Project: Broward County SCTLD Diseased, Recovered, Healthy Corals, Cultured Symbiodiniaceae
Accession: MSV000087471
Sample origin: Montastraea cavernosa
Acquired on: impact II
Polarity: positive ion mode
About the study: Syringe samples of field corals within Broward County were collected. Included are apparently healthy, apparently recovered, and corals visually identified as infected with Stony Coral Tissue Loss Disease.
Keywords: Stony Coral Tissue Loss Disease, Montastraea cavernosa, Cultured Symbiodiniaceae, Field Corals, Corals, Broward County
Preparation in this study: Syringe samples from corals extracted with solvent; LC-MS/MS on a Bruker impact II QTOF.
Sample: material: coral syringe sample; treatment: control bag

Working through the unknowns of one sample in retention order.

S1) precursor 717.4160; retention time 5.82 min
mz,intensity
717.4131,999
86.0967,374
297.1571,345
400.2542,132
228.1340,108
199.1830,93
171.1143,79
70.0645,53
Low-mass fragments fit 86.0967 C5H12N+, 70.0645 C4H8N+. Formula: undetermined. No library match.

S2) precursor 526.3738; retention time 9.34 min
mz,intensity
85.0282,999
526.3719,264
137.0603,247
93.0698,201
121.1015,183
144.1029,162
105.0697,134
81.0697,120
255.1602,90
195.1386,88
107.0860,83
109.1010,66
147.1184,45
Best ion formula, uncertain: C29H52NO7+.
Assigned peaks: 526.3719 precursor; 255.1602 C14H23O4+; 195.1386 C12H19O2+; 144.1029 C7H14NO2+; 137.0603 C8H9O2+; 121.1015 C9H13+; 109.1010 C8H13+; 107.0860 C8H11+; 105.0697 C8H9+; 93.0698 C7H9+; 85.0282 C4H5O2+; 81.0697 C6H9+

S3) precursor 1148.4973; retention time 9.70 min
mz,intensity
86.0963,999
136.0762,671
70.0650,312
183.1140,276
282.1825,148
Low-mass fragments fit 136.0762 C8H10NO+, 86.0963 C5H12N+, 70.0650 C4H8N+. Formula: undetermined. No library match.
